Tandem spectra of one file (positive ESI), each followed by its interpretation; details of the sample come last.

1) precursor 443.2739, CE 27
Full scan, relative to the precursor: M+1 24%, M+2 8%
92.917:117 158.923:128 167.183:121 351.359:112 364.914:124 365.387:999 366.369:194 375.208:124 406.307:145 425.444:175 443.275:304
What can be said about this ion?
Ion formula C22H44KO6+; adduct and structure open. Another ion of the same compound would help confirm this. Some main peaks are unassigned, so the spectrum may be mixed. Retention 5.2 min.

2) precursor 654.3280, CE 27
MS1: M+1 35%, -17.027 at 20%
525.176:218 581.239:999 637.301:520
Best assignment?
Ion formula probably C33H54NO8P2+. Confidence 0.58. Retention 5.2 min.
Peaks: m/z 637.301 C33H51O8P2+ (loss of NH3); m/z 581.239 C29H43O8P2+ (loss of C4H11N); m/z 525.176 C25H35O8P2+ (loss of C8H19N)
Possible structures for C33H50O8P2 [M+NH4]+ (probability): CC(C)(C)c1ccc(OP2(=O)OCC3(CO2)COP(=O)(Oc2ccc(C(C)(C)C)cc2C(C)(C)C)OC3)c(C(C)(C)C)c1 0.33; none of these 0.67

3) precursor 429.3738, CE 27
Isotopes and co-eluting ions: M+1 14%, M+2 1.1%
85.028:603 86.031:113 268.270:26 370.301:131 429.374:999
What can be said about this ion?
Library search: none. Candidate ion formulas, none certain: C29H49O2+ 0.25. Losses from the precursor: C3H9N to 370.301. Small ions: 85.028 C4H5O2+. Retention 5.2 min.

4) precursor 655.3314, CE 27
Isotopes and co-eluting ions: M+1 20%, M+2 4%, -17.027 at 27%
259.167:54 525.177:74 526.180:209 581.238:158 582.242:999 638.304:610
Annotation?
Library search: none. Candidate ion formulas, none certain: C38H47N4O4S+ 0.15; C34H47N4O9+ 0.10. Losses from the precursor: NH3 to 638.304. Retention 5.2 min.

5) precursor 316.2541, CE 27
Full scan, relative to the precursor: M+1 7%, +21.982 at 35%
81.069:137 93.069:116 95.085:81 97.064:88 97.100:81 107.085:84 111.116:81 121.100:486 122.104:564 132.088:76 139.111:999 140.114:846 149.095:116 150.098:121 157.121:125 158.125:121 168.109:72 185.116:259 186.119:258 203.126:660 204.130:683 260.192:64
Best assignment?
[M+H]+ of C18H34O4, probably Dibutyl sebacate, CCCCOC(=O)CCCCCCCCC(=O)OCCCC. Likely class: Fatty Acyls. What was isolated is the M+1 isotope of that ion. Confidence 0.76. Retention 5.2 min.

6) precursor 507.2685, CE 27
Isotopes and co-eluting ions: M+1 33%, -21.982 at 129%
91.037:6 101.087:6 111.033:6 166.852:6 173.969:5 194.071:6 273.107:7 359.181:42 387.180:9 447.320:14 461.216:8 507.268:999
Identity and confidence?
[M+Na]+ of C29H40O6; best candidate, uncertain: CCCc1ccc(C2OC(C(O)CO)C3OC(c4ccc(CCC)cc4)OC(CCC)C3O2)cc1. A better scan would help confirm this. Confidence 0.51. Retention 5.2 min.
Peaks: m/z 507.268 precursor; m/z 387.180 C22H27O6+ (loss of C7H13Na); m/z 273.107 C14H18NaO4+; m/z 91.037 C3H7O3+
Possible structures for C29H40O6 [M+Na]+ (probability): CCCc1ccc(C2OC(C(O)CO)C3OC(c4ccc(CCC)cc4)OC(CCC)C3O2)cc1 0.51; none of these 0.49

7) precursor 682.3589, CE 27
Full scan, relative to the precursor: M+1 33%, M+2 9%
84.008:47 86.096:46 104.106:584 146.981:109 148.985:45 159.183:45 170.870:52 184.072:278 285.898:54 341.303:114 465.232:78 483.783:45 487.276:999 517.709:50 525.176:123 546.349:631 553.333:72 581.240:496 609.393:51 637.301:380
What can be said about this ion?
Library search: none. Candidate ion formulas, none certain: C38H52NO10+ 0.23. Losses from the precursor: C2H7N to 637.301. Small ions: 104.106 C5H14NO+. Retention 5.2 min.

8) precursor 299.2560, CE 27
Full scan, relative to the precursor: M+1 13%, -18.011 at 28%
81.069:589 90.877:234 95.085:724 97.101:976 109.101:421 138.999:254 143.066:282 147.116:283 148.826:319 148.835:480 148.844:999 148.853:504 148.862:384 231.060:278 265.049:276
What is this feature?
Ion formula C18H35O3+; adduct and structure open. A better scan would help confirm this. Some main peaks are unassigned, so the spectrum may be mixed. Retention 5.2 min.

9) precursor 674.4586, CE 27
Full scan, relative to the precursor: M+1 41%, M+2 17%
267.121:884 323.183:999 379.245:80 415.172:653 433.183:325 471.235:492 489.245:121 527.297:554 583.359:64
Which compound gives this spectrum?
[M+NH4]+ of C39H60O8, probably CC(C)(C)c1cc(CCC(=O)OCC(CO)(CO)COC(=O)CCc2cc(C(C)(C)C)c(O)c(C(C)(C)C)c2)cc(C(C)(C)C)c1O. Likely class: Benzene and substituted derivatives. Confidence 0.76. Retention 5.2 min.
Peaks: m/z 489.245 C27H37O8+ (loss of C12H27N); m/z 433.183 C23H29O8+; m/z 379.245 C22H35O5+; m/z 323.183 C18H27O5+; m/z 267.121 C14H19O5+
Possible structures for C39H60O8 [M+NH4]+ (probability): CC(C)(C)c1cc(CCC(=O)OCC(CO)(CO)COC(=O)CCc2cc(C(C)(C)C)c(O)c(C(C)(C)C)c2)cc(C(C)(C)C)c1O 0.76; none of these 0.24

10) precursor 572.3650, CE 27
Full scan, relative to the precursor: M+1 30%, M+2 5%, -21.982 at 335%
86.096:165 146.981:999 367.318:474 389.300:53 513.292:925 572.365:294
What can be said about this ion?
C28H56NNaO7P+; most likely C28H56NO7P as [M+Na]+. No structure assigned. Confidence 0.89. Retention 5.2 min.
Peaks: m/z 572.365 precursor; m/z 513.292 C25H47NaO7P+ (loss of C3H9N); m/z 146.981 C2H5NaO4P+; m/z 86.096 C5H12N+

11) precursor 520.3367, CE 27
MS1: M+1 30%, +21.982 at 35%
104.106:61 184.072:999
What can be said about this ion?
A weak lead: LPC 18:2, C26H50NO7P, [M+H]+. Confidence 0.66. Retention 5.2 min.
Peaks: m/z 184.072 C5H15NO4P+; m/z 104.106 C5H14NO+

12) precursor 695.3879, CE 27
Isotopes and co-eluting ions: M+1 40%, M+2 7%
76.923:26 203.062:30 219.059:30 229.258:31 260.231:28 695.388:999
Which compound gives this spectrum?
Ion formula probably C39H60KO8+. Another ion of the same compound would help confirm this. Retention 5.2 min.

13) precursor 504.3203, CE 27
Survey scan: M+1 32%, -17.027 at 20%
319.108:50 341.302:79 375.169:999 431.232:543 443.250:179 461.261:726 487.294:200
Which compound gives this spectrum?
[M+NH4]+ of C29H43O4P; best candidate, uncertain: CC(C)(C)c1cc2c(c(C(C)(C)C)c1)OP(=O)(O)Oc1c(cc(C(C)(C)C)cc1C(C)(C)C)C2. Confidence 0.54. Retention 5.2 min.
Peaks: m/z 487.294 C29H44O4P+ (loss of NH3); m/z 431.232 C25H36O4P+ (loss of C4H11N); m/z 375.169 C21H28O4P+ (loss of C8H19N); m/z 319.108 C17H20O4P+ (loss of C12H27N)
Possible structures for C29H43O4P [M+NH4]+ (probability): CC(C)(C)c1cc2c(c(C(C)(C)C)c1)OP(=O)(O)Oc1c(cc(C(C)(C)C)cc1C(C)(C)C)C2 0.54; COP1(=O)Oc2c(cc(C(C)(C)C)cc2C(C)(C)C)-c2cc(C(C)(C)C)cc(C(C)(C)C)c2O1 0.06; none of these 0.40

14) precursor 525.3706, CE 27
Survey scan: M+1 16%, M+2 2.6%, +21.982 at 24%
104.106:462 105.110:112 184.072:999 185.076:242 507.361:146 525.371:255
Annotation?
Ion formula C26H55NO7P+; adduct and structure open. What was isolated is the M+1 isotope of that ion. Confidence 0.95. Retention 5.2 min.

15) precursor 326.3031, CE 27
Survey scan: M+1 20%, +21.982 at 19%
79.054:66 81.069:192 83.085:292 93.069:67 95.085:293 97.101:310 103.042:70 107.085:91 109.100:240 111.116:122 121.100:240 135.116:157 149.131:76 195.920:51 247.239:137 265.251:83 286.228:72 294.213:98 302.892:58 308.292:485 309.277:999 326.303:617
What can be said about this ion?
A weak lead: NAE 18:1, C20H39NO2, [M+H]+. Confidence 0.52. Retention 5.2 min.
Peaks: m/z 326.303 precursor; m/z 309.277 C20H37O2+ (loss of NH3); m/z 308.292 C20H38NO+ (loss of H2O); m/z 265.251 C18H33O+ (loss of C2H7NO); m/z 247.239 C18H31+ (loss of C2H9NO2); m/z 149.131 C11H17+ (loss of C9H23NO2); m/z 135.116 C10H15+ (loss of C10H25NO2); m/z 121.100 C9H13+; m/z 111.116 C8H15+; m/z 109.100 C8H13+; m/z 107.085 C8H11+; m/z 97.101 C7H13+; m/z 95.085 C7H11+; m/z 93.069 C7H9+; m/z 83.085 C6H11+; m/z 81.069 C6H9+; m/z 79.054 C6H7+

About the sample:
Organism or sample type: Helicoverpa armigera
Mass spectrometer: Thermo Fusion Tribrid Orbitrap
Material: whole larvae
Method: positive mode
Medium: artificial diet
Time: late response (48 h)
Treatment: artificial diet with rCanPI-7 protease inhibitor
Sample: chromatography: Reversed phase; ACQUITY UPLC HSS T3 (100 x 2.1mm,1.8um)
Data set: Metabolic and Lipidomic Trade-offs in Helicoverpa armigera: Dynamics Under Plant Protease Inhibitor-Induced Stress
